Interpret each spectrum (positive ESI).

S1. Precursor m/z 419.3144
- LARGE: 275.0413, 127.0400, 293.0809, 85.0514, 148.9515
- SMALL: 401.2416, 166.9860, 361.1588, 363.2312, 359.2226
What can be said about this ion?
The ion is C26H43O4+. A better scan would help confirm this. Much of the strong signal is not assigned to this ion. Retention 13.5 min.

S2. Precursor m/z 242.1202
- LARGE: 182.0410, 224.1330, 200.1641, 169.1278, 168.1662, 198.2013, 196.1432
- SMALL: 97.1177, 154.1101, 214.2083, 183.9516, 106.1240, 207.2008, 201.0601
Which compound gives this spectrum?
Ion formula probably C12H20NO2S+. A better scan would help confirm this. Much of the strong signal is not assigned to this ion. Retention 13.6 min.

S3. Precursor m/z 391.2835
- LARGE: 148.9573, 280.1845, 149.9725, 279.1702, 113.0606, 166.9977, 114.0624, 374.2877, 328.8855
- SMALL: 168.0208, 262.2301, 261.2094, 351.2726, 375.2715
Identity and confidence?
Ion formula probably C24H39O4+. A better scan would help confirm this. Much of the strong signal is not assigned to this ion. Retention 13.6 min.

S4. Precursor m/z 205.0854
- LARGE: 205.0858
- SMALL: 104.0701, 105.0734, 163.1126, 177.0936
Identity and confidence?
Ion formula probably C12H13O3+. A better scan would help confirm this. Retention 13.6 min.

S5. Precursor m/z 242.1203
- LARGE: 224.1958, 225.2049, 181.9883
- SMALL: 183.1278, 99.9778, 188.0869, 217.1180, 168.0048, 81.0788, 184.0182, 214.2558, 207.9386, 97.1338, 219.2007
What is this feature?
Ion formula probably C12H20NO2S+. A better scan would help confirm this. Much of the strong signal is not assigned to this ion. Retention 13.7 min.

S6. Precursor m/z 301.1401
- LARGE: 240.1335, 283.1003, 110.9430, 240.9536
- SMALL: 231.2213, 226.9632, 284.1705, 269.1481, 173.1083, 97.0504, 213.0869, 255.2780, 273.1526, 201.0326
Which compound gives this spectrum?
Ion formula probably C16H22NaO4+. A better scan would help confirm this. Retention 13.8 min.

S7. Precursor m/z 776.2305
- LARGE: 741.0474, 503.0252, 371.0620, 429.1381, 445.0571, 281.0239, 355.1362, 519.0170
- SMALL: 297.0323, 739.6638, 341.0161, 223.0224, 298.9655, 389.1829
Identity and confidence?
Likely siloxane background ion. A better scan would help confirm this. Retention 13.8 min.

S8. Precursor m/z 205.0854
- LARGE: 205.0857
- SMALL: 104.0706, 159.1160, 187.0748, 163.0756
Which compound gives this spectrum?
Likely formula C12H12O3 ([M+H]+, ion C12H13O3+). Retention 13.8 min.

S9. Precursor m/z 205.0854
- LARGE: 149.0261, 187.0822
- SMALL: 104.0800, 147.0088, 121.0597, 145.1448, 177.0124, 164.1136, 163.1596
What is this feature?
The ion is C12H13O3+. A better scan would help confirm this. Much of the strong signal is not assigned to this ion. Retention 13.8 min.

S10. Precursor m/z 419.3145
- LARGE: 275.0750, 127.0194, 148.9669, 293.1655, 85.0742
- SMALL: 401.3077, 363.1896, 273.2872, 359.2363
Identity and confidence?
The ion is C26H43O4+. A better scan would help confirm this. Much of the strong signal is not assigned to this ion. Retention 13.9 min.

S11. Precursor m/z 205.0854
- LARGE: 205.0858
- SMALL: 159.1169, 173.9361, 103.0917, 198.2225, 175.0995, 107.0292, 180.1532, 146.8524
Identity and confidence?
Ion formula probably C12H13O3+. A better scan would help confirm this. Retention 14.0 min.

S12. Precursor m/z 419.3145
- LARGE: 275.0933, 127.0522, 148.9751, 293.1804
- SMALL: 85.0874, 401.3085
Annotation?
The ion is C26H43O4+. A better scan would help confirm this. Much of the strong signal is not assigned to this ion. Retention 14.0 min.

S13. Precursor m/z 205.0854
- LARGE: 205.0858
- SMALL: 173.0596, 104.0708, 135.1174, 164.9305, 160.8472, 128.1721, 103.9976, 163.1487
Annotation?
Ion formula probably C12H13O3+. A better scan would help confirm this. Retention 14.1 min.

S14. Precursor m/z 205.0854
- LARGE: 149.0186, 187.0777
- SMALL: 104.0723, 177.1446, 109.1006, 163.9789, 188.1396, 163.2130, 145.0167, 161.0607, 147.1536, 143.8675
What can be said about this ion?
Ion formula probably C12H13O3+. Much of the strong signal is not assigned to this ion. Retention 14.1 min.

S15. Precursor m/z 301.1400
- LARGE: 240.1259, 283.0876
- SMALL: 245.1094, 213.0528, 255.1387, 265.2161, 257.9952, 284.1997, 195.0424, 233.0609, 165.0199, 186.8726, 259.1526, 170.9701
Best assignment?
The ion is C16H22NaO4+. This ion alone may not settle the call. Retention 14.2 min.

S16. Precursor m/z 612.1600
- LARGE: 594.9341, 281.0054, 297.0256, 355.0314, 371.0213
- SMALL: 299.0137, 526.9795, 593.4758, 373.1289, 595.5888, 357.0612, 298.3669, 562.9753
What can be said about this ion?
Likely siloxane background ion. A better scan would help confirm this. Retention 14.2 min.

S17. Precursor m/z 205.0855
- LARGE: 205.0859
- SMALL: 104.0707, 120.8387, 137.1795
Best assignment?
Ion formula probably C12H13O3+. A better scan would help confirm this. Retention 14.3 min.

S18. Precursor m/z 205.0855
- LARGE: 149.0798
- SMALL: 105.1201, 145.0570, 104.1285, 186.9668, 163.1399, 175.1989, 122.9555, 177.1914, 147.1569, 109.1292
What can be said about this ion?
Ion formula probably C12H13O3+. A better scan would help confirm this. Much of the strong signal is not assigned to this ion. Retention 14.3 min.

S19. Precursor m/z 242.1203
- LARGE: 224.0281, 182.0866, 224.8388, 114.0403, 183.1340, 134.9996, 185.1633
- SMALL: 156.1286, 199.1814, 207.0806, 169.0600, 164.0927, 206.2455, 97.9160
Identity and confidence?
Ion formula probably C12H20NO2S+. A better scan would help confirm this. Much of the strong signal is not assigned to this ion. Retention 14.4 min.

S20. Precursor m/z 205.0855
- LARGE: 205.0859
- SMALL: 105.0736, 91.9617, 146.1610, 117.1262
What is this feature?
Ion formula probably C12H13O3+. A better scan would help confirm this. Retention 14.4 min.

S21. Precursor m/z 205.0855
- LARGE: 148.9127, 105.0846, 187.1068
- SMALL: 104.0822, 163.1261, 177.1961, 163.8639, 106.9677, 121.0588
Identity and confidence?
Ion formula probably C12H13O3+. A better scan would help confirm this. Much of the strong signal is not assigned to this ion. Retention 14.4 min.

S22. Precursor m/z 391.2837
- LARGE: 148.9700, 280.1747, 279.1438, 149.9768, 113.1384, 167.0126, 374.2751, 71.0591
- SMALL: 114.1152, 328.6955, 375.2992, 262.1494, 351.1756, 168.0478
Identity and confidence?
Ion formula probably C24H39O4+. A better scan would help confirm this. Much of the strong signal is not assigned to this ion. Retention 14.4 min.

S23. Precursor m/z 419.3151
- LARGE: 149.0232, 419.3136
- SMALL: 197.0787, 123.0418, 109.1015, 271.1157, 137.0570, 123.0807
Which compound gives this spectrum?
Tentatively Diisononyl phthalate, CC(C)CCCCCCOC(=O)c1ccccc1C(=O)OCCCCCCC(C)C or a related isomer (C26H42O4, [M+H]+). Likely class: Benzene and substituted derivatives. Retention 14.4 min.
Fragment ions: 419.3136 C26H43O4+ precursor; 149.0232 C8H5O3+
Candidates for C26H42O4 [M+H]+, with the chance of each: Diisononyl phthalate, CC(C)CCCCCCOC(=O)c1ccccc1C(=O)OCCCCCCC(C)C 0.62; Octyl decyl phthalate, CCCCCCCCCCOC(=O)c1ccccc1C(=O)OCCCCCCCC 0.03; Dinonyl phthalate, CCCCCCCCCOC(=O)c1ccccc1C(=O)OCCCCCCCCC 0.03; not listed 0.32

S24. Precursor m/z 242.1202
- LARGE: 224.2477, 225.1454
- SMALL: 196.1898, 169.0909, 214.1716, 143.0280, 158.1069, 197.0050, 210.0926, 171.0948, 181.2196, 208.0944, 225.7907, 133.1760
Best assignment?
Ion formula probably C12H20NO2S+. A better scan would help confirm this. Much of the strong signal is not assigned to this ion. Retention 14.5 min.

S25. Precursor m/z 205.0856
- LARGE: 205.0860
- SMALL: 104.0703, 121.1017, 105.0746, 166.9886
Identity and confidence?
Ion formula probably C12H13O3+. A better scan would help confirm this. Retention 14.5 min.

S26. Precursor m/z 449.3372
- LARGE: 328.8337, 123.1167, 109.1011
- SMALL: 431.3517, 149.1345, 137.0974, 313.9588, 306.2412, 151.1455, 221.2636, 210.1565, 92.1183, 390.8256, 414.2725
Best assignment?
Ion formula probably C26H45N2O4+. A better scan would help confirm this. Retention 14.6 min.

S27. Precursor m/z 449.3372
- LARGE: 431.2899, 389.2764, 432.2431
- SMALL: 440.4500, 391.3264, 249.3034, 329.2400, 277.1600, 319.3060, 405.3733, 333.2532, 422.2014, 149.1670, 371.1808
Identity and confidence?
Ion formula probably C26H45N2O4+. A better scan would help confirm this. Much of the strong signal is not assigned to this ion. Retention 14.6 min.

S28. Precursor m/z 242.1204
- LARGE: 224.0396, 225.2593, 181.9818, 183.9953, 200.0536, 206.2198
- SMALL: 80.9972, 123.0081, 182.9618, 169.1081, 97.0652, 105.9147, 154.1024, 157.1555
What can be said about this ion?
Ion formula probably C12H20NO2S+. A better scan would help confirm this. Much of the strong signal is not assigned to this ion. Retention 14.7 min.

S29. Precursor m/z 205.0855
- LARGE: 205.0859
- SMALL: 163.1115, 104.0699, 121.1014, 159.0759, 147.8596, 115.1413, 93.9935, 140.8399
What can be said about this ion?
Ion formula probably C12H13O3+. A better scan would help confirm this. Retention 14.7 min.

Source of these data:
Mass spectrometer: LTQ Velos ETD
Method: LC-MS/MS lipidomics positive mode
Run type: blank
Data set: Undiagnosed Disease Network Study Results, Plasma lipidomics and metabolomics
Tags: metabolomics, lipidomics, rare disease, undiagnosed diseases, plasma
